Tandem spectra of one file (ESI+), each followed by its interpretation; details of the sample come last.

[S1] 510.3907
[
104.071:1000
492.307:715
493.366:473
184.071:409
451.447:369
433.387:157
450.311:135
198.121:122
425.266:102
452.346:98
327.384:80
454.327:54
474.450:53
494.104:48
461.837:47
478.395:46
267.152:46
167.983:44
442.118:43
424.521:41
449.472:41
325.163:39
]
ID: Tentative composition C26H57NO6P+. tR 9.9 min.

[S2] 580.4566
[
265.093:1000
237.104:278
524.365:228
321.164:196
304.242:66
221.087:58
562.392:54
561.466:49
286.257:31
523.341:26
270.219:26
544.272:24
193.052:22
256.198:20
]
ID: Tentative composition C34H62NO6+. This scan alone may not settle the call. tR 10.0 min.

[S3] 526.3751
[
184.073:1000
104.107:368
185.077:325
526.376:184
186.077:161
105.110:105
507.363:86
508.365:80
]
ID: Tentative composition C26H55NO7P+. The selected precursor is its M+2 isotope peak. tR 9.1 min.

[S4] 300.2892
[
300.290:1000 (C18H38NO2+ (precursor))
272.295:398 (C17H38NO+)
282.279:156 (C18H36NO+)
90.055:15
]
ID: Ion C18H38NO2+, likely [M+H]+ of C18H37NO2; structure open. tR 8.4 min.

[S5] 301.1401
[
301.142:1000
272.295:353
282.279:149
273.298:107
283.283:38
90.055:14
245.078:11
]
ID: The ion is C16H22NaO4+. Another ion of the same compound would help confirm this. tR 8.5 min.

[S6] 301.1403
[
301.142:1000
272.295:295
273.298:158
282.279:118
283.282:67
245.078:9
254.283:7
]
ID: The ion is C16H22NaO4+. Another ion of the same compound would help confirm this. tR 8.8 min.

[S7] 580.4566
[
580.456:1000 (C34H62NO6+ (precursor))
265.143:731 (C15H21O4+)
237.148:140 (C14H21O3+)
321.206:75 (C19H29O4+)
524.394:66 (C30H54NO6+)
304.284:49 (C17H38NO3+)
221.117:40 (C13H17O3+)
256.263:27
209.081:17
270.279:15
]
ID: Tentative composition C34H62NO6+. This scan alone may not settle the call. tR 10.0 min.

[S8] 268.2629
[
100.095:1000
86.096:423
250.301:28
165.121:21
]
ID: Tentative composition C17H34NO+. tR 9.4 min.

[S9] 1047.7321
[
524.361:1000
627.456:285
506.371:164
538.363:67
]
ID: The ion is C52H109N2O14P2+. This scan alone may not settle the call. Much of the strong signal is not assigned to this ion. tR 9.0 min.

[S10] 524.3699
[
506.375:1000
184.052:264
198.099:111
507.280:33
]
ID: The ion is C26H55NO7P+. Much of the strong signal is not assigned to this ion. tR 9.4 min.

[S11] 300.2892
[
300.289:1000 (C18H38NO2+ (precursor))
272.295:600 (C17H38NO+)
282.279:259 (C18H36NO+)
90.055:21
]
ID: Ion C18H38NO2+, likely [M+H]+ of C18H37NO2; structure open. tR 8.6 min.

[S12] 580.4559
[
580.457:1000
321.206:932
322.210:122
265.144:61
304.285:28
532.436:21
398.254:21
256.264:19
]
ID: Candidate ion formulas, none certain: C34H62NO6+ (score 0.86, explains 85%). Assuming C34H62NO6+: fragments: 321.206 C19H29O4+, 265.144 C15H21O4+. tR 8.6 min.

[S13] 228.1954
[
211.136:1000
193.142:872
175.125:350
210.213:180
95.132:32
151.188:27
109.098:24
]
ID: Tentative composition C13H26NO2+. This scan alone may not settle the call. Much of the strong signal is not assigned to this ion. tR 10.2 min.

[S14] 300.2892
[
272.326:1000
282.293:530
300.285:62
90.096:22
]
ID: The ion is C18H38NO2+. Much of the strong signal is not assigned to this ion. tR 8.4 min.

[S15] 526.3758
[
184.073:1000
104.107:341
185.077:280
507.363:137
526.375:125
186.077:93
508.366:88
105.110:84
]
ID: Tentative composition C26H55NO7P+. The selected precursor is its M+2 isotope peak. tR 8.9 min.

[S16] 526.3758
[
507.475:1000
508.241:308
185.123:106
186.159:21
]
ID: Tentative composition C26H55NO7P+. The selected precursor is its M+2 isotope peak. tR 8.9 min.

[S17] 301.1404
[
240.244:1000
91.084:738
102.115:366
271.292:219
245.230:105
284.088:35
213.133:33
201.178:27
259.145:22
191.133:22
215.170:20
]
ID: Tentative composition C16H22NaO4+. This scan alone may not settle the call. tR 9.3 min.

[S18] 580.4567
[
580.457:1000 (C34H62NO6+ (precursor))
265.144:941 (C15H21O4+)
321.206:129 (C19H29O4+)
304.285:60 (C17H38NO3+)
221.117:49 (C13H17O3+)
237.149:42 (C14H21O3+)
256.264:31
524.394:27
]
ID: Tentative composition C34H62NO6+. This scan alone may not settle the call. tR 9.8 min.

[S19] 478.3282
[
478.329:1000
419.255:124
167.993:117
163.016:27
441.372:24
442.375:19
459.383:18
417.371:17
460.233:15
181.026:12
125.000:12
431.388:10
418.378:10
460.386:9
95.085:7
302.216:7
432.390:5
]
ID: Tentative composition C24H49NO6P+. tR 8.9 min.

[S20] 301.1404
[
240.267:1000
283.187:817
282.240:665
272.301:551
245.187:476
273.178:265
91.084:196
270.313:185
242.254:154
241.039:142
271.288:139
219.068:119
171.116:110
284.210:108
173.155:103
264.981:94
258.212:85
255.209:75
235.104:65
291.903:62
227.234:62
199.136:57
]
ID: The ion is C16H22NaO4+. Another ion of the same compound would help confirm this. tR 9.6 min.

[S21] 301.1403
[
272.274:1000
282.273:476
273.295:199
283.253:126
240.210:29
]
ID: The ion is C16H22NaO4+. Another ion of the same compound would help confirm this. Much of the strong signal is not assigned to this ion. tR 8.8 min.

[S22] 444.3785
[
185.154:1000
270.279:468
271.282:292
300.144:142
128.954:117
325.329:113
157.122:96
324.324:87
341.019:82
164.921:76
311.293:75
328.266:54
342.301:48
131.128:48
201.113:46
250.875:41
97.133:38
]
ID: Candidate ion formulas, none certain: C24H50N3O4+ (score 0.30, explains 41%). Low-mass fragments fit 157.122 C9H17O2+. tR 10.2 min.

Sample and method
Species: Homo sapiens
This injection: material: plasma; method: LC-MS positive mode, Orbitrap Velos, CSH column; extract: modified Folch chloroform/methanol
Dataset: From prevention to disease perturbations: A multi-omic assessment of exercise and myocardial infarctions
